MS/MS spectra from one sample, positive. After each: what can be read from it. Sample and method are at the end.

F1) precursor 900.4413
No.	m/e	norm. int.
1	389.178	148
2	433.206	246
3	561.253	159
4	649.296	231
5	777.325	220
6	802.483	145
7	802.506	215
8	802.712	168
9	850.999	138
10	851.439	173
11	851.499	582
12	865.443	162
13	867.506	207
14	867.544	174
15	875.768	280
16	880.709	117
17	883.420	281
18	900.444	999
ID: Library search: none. Formula: undetermined. Neutral losses: NH3 to 883.420. Retention time: 0.4 min.

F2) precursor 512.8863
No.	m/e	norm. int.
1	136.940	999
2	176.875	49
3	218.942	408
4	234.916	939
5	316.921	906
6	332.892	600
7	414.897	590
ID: Likely inorganic or metal-containing ion. Retention time: 0.4 min.

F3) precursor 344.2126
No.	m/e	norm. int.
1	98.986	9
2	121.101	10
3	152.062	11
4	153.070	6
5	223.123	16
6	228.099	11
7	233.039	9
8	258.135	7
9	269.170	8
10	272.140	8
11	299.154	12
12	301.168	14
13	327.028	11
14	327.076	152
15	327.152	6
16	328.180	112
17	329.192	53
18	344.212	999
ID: Tentative composition C23H26N3+. Retention time: 0.5 min.

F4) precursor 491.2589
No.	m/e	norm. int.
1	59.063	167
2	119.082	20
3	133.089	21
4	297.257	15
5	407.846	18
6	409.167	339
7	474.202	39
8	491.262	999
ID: Tentative composition C22H39N2O10+. This ion alone may not settle the call. Retention time: 0.5 min.

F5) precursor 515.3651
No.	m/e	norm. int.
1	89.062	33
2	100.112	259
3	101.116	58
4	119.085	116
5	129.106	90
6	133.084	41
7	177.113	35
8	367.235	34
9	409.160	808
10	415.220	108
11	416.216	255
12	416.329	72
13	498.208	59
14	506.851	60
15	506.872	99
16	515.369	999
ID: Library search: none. Formula: undetermined. Low-mass fragments fit 119.085 C9H11+, 100.112 C6H14N+. Retention time: 0.5 min.

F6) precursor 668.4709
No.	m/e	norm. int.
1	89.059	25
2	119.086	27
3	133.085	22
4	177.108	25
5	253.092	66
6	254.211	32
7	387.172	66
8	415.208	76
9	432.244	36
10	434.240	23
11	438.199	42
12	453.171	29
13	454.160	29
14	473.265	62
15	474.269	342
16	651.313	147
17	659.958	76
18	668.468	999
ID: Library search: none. Formula: undetermined. Low-mass fragments fit 119.086 C9H11+, 89.059 C4H9O2+. Retention time: 0.6 min.

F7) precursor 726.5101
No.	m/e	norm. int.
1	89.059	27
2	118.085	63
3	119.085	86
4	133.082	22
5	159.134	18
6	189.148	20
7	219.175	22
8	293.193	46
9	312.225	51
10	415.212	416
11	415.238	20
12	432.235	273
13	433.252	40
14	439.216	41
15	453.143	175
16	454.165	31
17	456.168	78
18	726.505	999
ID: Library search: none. Formula: undetermined. Low-mass fragments fit 118.085 C5H12NO2+, 89.059 C4H9O2+. Retention time: 0.6 min.

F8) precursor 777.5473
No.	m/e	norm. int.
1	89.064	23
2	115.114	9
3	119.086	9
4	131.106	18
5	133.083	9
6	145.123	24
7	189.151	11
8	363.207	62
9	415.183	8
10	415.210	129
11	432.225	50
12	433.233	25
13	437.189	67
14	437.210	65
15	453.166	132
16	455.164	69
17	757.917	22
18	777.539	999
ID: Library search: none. Formula: undetermined. Low-mass fragments fit 145.123 C8H17O2+, 119.086 C9H11+. Retention time: 0.6 min.

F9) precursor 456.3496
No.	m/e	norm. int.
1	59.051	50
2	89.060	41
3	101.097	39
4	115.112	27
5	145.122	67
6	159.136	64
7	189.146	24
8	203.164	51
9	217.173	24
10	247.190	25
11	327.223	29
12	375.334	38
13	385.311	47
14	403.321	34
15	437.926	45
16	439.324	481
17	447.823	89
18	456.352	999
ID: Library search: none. Formula: undetermined. Neutral losses: NH3 to 439.324. Low-mass fragments fit 115.112 C7H15O+, 101.097 C6H13O+, 89.060 C4H9O2+. Retention time: 0.7 min.

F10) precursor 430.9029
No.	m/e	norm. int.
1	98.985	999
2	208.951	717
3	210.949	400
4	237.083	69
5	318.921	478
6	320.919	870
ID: Likely inorganic or metal-containing ion. Retention time: 0.8 min.

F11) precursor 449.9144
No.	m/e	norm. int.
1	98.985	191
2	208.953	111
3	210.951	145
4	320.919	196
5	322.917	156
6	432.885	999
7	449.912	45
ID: Likely inorganic or metal-containing ion. Retention time: 0.8 min.

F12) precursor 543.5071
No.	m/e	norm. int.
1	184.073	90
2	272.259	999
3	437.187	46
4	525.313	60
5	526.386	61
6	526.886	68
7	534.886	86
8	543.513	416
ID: The ion at 272.259 would be the monomer if this is a proton-bound dimer. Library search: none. Tentative formulas, best first: C32H67N2O4+ (47% of fragment height). Retention time: 1.1 min.

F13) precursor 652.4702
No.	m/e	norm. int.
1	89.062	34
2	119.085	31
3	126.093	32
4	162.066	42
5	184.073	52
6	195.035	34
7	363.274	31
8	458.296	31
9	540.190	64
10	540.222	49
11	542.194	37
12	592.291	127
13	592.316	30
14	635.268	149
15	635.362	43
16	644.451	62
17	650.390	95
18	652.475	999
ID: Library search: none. Formula: undetermined. Low-mass fragments fit 119.085 C9H11+. Retention time: 1.3 min.

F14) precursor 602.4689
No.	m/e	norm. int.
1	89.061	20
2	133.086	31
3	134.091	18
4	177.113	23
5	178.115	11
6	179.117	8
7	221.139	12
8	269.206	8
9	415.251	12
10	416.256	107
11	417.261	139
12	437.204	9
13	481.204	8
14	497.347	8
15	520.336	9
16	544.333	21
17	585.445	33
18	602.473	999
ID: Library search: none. Formula: undetermined. Neutral losses: NH3 to 585.445. Low-mass fragments fit 89.061 C4H9O2+. Retention time: 1.7 min.

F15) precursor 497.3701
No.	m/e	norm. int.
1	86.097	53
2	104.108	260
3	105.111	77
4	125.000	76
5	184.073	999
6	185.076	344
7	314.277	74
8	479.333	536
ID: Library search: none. Formula: undetermined. Low-mass fragments fit 104.108 C5H14NO+, 86.097 C5H12N+. Retention time: 1.7 min.

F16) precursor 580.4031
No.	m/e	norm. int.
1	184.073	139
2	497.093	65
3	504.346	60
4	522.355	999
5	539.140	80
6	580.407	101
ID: Tentative composition C27H59NNaO10+. This ion alone may not settle the call. Much of the strong signal is not assigned to this ion. Retention time: 1.8 min.

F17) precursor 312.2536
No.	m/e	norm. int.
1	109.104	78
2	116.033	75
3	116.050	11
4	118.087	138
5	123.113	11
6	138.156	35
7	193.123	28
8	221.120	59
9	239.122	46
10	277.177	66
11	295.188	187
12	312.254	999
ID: Tentative composition C18H34NO3+. This spectrum alone may not be enough to confirm it. Retention time: 1.9 min.

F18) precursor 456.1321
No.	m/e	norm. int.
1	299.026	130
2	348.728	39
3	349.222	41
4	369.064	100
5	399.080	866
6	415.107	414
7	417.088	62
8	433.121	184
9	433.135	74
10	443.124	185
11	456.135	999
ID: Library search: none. Tentative formulas, best first: C20H26NO9S+ (66% of fragment height). Retention time: 2.2 min.

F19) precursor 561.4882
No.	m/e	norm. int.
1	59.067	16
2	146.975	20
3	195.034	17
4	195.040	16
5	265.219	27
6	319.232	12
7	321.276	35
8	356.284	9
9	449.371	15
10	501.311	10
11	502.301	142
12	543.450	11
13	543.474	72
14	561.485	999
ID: Tentative composition C36H65O4+. Retention time: 2.9 min.

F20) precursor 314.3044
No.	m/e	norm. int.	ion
1	268.298	73	C18H38N+ (loss of CH2O2)
2	286.311	539	C18H40NO+ (loss of CO)
3	296.296	263	C19H38NO+ (loss of H2O)
4	297.242	23
5	314.306	999	precursor
ID: Ion C19H40NO2+, likely [M+H]+ of C19H39NO2; structure open. Retention time: 3.0 min.

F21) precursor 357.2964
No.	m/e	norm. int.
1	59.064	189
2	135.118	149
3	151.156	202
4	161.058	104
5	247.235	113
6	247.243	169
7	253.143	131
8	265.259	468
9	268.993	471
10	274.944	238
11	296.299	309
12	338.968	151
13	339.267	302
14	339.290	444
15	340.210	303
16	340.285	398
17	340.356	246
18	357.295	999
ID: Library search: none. Formula: undetermined. Low-mass fragments fit 135.118 C10H15+. Retention time: 3.0 min.

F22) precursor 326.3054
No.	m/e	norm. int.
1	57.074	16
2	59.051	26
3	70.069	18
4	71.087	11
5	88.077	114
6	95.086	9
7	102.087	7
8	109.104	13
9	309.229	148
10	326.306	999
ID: The ion is C20H40NO2+. This scan alone may not settle the call. Retention time: 3.1 min.

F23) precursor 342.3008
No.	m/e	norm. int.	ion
1	296.295	999	C19H38NO+ (loss of CH2O2)
2	324.231	142
3	325.308	122
4	342.297	330	precursor
ID: Tentatively CCCCCCCCCCCCCCCN1CC(O)CC1C(=O)O or a related isomer (C20H39NO3, [M+H]+). Retention time: 3.3 min.
Ranked candidates for C20H39NO3 [M+H]+: CCCCCCCCCCCCCCCN1CC(O)CC1C(=O)O, p=0.53 | 2-acetamidooctadecanoic acid, CCCCCCCCCCCCCCCCC(NC(C)=O)C(=O)O, p=0.04 | something else, p=0.43

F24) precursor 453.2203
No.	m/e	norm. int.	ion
1	59.066	44
2	239.143	88
3	240.161	44
4	259.052	46	C14H12O3P+
5	259.068	99
6	327.079	838	C18H16O4P+
7	327.099	60
8	327.287	168
9	369.128	999	C21H22O4P+ (loss of C6H12)
10	411.170	799	C24H28O4P+ (loss of C3H6)
11	435.250	268
12	453.222	682	precursor
ID: Tentatively Tris(4-isopropylphenyl) phosphate, CC(C)c1ccc(OP(=O)(Oc2ccc(C(C)C)cc2)Oc2ccc(C(C)C)cc2)cc1 or a related isomer (C27H33O4P, [M+H]+). Retention time: 3.4 min.
Ranked candidates for C27H33O4P [M+H]+: Tris(4-isopropylphenyl) phosphate, CC(C)c1ccc(OP(=O)(Oc2ccc(C(C)C)cc2)Oc2ccc(C(C)C)cc2)cc1, p=0.43 | Tris(2-isopropylphenyl) phosphate, CC(C)c1ccccc1OP(=O)(Oc1ccccc1C(C)C)Oc1ccccc1C(C)C, p=0.12 | tris(3-propan-2-ylphenyl) phosphate, CC(C)c1cccc(OP(=O)(Oc2cccc(C(C)C)c2)Oc2cccc(C(C)C)c2)c1, p=0.04 | tris(4-propylphenyl) phosphate, CCCc1ccc(OP(=O)(Oc2ccc(CCC)cc2)Oc2ccc(CCC)cc2)cc1, p=0.03 | tris(2-propylphenyl) phosphate, CCCc1ccccc1OP(=O)(Oc1ccccc1CCC)Oc1ccccc1CCC, p=0.03 | something else, p=0.35

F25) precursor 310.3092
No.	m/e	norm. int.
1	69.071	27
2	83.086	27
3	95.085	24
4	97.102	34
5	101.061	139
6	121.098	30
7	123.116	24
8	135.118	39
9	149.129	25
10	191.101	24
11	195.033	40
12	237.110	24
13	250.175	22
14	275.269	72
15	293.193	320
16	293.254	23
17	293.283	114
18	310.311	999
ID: The ion is C20H40NO+. This scan alone may not settle the call. Retention time: 3.7 min.

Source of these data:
Species: Homo sapiens
Treatment: before aromatase inhibitor therapy
Clinical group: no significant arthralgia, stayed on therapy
Material: serum
Time: baseline
Method: positive mode
Title: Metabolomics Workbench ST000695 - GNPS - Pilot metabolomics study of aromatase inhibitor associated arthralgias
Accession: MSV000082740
